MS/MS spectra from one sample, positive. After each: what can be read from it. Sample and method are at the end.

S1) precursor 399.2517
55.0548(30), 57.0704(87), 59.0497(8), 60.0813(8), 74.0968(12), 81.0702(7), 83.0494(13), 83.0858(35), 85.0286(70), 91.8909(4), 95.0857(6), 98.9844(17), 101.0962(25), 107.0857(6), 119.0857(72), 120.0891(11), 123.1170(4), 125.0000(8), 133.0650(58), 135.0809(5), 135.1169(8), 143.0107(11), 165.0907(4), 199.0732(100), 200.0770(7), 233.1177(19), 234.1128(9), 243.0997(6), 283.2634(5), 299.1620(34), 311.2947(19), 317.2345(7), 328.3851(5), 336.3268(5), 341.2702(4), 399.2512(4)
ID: Tentatively Tri(butoxyethyl)phosphate, CCCCOCCOP(=O)(OCCOCCCC)OCCOCCCC (C18H39O7P, [M+H]+). Estimated probability 0.58. Observed at 317 s.
Peak formulas, by exact mass: m/z 55.0548 C4H7+; m/z 57.0704 C4H9+; m/z 59.0497 C3H7O+; m/z 81.0702 C6H9+; m/z 83.0494 C5H7O+; m/z 83.0858 C6H11+; m/z 85.0286 C4H5O2+; m/z 95.0857 C7H11+; m/z 98.9844 H4O4P+; m/z 101.0962 C6H13O+; m/z 107.0857 C8H11+; m/z 119.0857 C9H11+; m/z 123.1170 C9H15+; m/z 125.0000 C2H6O4P+; m/z 133.0650 C9H9O+; m/z 135.0809 C9H11O+; m/z 135.1169 C10H15+; m/z 143.0107 C2H8O5P+; m/z 165.0907 C10H13O2+; m/z 199.0732 C6H16O5P+; m/z 243.0997 C8H20O6P+; m/z 299.1620 C12H28O6P+; m/z 399.2512 C18H40O7P+ (precursor)
Structure candidates for C18H39O7P [M+H]+, most likely first: Tri(butoxyethyl)phosphate, CCCCOCCOP(=O)(OCCOCCCC)OCCOCCCC, p=58%; not listed, p=42%

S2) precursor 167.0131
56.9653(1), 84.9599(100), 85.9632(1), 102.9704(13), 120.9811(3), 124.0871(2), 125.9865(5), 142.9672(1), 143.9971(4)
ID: Likely inorganic or metal-containing ion. Estimated probability 0.80. Observed at 233 s.

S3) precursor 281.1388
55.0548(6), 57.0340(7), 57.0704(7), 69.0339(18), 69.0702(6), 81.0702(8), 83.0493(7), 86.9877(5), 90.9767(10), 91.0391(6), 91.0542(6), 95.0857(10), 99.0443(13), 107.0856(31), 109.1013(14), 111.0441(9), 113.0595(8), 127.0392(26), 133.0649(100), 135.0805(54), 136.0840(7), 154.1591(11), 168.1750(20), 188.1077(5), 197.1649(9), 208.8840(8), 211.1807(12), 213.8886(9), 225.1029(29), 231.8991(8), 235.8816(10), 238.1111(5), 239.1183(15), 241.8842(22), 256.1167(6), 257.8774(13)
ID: Best ion formula, uncertain: C15H21O5+. Estimated probability 0.71. Observed at 255 s.
Peak formulas, by exact mass: m/z 55.0548 C4H7+; m/z 57.0340 C3H5O+; m/z 57.0704 C4H9+; m/z 69.0339 C4H5O+; m/z 69.0702 C5H9+; m/z 81.0702 C6H9+; m/z 83.0493 C5H7O+; m/z 91.0391 C3H7O3+; m/z 91.0542 C7H7+; m/z 95.0857 C7H11+; m/z 99.0443 C5H7O2+; m/z 107.0856 C8H11+; m/z 109.1013 C8H13+; m/z 111.0441 C6H7O2+; m/z 113.0595 C6H9O2+; m/z 127.0392 C6H7O3+; m/z 133.0649 C9H9O+; m/z 135.0805 C9H11O+

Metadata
Sample origin: Mus musculus
Acquired on: Q Exactive
Study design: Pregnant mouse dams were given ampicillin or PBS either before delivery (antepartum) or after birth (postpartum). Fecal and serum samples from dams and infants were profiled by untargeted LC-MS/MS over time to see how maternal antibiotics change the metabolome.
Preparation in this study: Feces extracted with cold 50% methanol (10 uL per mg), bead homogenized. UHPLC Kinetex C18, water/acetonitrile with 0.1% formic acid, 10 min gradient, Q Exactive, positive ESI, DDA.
Method: C18 positive mode DDA Q Exactive
Study: Maternal Infant Mouse Antibiotics
Tags: antibiotics, milk
Accession: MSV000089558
